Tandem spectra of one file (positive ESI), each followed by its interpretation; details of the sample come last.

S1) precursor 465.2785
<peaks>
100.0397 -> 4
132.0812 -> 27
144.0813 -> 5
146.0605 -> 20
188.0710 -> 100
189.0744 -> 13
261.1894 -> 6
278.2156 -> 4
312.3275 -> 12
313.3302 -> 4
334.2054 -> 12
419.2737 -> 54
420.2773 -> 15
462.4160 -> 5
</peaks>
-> Candidate ion formulas, none certain: C25H41N2O4S+, score 0.77. If right, neutral C25H40N2O4S, [M+H]+. If C25H41N2O4S+: peaks explained: 419.2737 C24H39N2O2S+, 334.2054 C16H32NO4S+, 278.2156 C14H32NO2S+, 261.1894 C14H29O2S+, 188.0710 C11H10NO2+, 146.0605 C9H8NO+, 144.0813 C10H10N+, 132.0812 C9H10N+, 100.0397 C4H6NO2+. Mass differences fit CH2O2 to 419.2737. Elutes at 1244 s.

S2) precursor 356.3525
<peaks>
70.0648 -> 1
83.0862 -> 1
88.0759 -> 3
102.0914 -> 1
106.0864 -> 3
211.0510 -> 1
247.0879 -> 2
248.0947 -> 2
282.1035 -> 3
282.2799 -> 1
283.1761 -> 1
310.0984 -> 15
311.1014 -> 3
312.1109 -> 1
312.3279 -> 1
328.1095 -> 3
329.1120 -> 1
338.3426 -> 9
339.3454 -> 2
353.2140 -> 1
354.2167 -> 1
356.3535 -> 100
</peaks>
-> Likely formula C22H45NO2 ([M+H]+, ion C22H46NO2+). Elutes at 1255 s.

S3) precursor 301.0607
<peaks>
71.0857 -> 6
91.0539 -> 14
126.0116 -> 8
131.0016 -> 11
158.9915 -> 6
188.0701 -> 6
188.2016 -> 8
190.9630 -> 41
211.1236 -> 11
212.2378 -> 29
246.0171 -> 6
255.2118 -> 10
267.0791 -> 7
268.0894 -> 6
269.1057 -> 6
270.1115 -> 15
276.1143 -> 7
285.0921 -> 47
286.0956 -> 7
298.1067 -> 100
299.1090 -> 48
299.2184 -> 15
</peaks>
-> Composition C14H15NaO4P+; not identified further. This ion alone may not settle the call. Some main peaks are unassigned, so the spectrum may be mixed. Elutes at 1233 s.

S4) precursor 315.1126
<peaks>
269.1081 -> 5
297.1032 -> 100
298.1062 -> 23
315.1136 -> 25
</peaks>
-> Likely formula C20H14N2O2 ([M+H]+, ion C20H15N2O2+). (p = 0.81). Elutes at 1257 s.
Peak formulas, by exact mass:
  269.1081 = C19H13N2+
  297.1032 = C20H13N2O+
  315.1136 = C20H15N2O2+ (precursor)

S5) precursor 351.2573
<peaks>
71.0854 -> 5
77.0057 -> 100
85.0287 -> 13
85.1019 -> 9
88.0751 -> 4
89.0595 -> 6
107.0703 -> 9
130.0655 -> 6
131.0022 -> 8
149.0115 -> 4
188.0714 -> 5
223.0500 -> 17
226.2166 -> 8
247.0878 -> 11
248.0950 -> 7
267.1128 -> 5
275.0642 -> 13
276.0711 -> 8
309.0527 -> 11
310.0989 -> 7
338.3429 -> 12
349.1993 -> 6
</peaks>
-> Candidate ion formulas, none certain: C18H39O4S+, score 0.12. Low-mass fragments fit 130.0655 C9H8N+, 107.0703 C4H11O3+, 89.0595 C4H9O2+, 85.1019 C6H13+, 85.0287 C4H5O2+, 71.0854 C5H11+. Elutes at 1258 s.

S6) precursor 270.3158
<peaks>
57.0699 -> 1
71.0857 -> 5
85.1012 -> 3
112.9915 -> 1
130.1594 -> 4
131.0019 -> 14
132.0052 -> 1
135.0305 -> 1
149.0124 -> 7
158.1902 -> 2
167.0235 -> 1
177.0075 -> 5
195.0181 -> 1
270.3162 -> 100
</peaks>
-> Composition C18H40N+; not identified further. Elutes at 1247 s.

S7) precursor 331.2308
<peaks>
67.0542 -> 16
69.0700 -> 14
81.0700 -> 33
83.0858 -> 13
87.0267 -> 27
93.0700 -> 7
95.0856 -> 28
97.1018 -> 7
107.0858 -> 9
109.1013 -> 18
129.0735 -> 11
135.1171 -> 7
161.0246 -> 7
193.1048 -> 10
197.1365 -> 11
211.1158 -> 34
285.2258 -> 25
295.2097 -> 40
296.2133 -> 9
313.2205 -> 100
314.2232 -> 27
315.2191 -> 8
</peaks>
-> Likely formula C18H34O3S ([M+H]+, ion C18H35O3S+). (p = 0.78). Elutes at 1261 s.
Possible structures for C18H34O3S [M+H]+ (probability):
  O=C(O)CCCCCCCC1CCC(CCCCCCO)S1 (in silico), p=0.07
  8-[3-[(2R)-2-hydroxyoctyl]thiiran-2-yl]octanoic acid, CCCCCCC(O)CC1SC1CCCCCCCC(=O)O, p=0.04
  something else, p=0.89
Peak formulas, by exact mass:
  67.0542 = C5H7+
  69.0700 = C5H9+
  81.0700 = C6H9+
  83.0858 = C6H11+
  87.0267 = C4H7S+
  93.0700 = C7H9+
  95.0856 = C7H11+
  97.1018 = C7H13+
  107.0858 = C8H11+
  109.1013 = C8H13+
  129.0735 = C7H13S+
  135.1171 = C10H15+
  197.1365 = C12H21S+
  285.2258 = C17H33OS+
  295.2097 = C18H31OS+
  313.2205 = C18H33O2S+

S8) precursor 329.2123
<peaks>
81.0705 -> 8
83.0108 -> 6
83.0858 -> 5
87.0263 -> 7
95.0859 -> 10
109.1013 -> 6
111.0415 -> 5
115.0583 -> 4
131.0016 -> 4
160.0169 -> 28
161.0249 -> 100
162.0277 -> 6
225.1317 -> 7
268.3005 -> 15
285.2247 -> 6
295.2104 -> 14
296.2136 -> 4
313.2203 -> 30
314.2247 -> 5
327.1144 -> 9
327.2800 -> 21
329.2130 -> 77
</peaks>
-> Low-mass fragments fit 109.1013 C8H13+, 95.0859 C7H11+, 83.0858 C6H11+, 81.0705 C6H9+. Elutes at 1244 s.

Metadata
Instrument: maXis
Preparation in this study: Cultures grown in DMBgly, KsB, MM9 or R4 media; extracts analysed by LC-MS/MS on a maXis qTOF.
Sample metadata: run type: medium control; medium: DMBgly
Data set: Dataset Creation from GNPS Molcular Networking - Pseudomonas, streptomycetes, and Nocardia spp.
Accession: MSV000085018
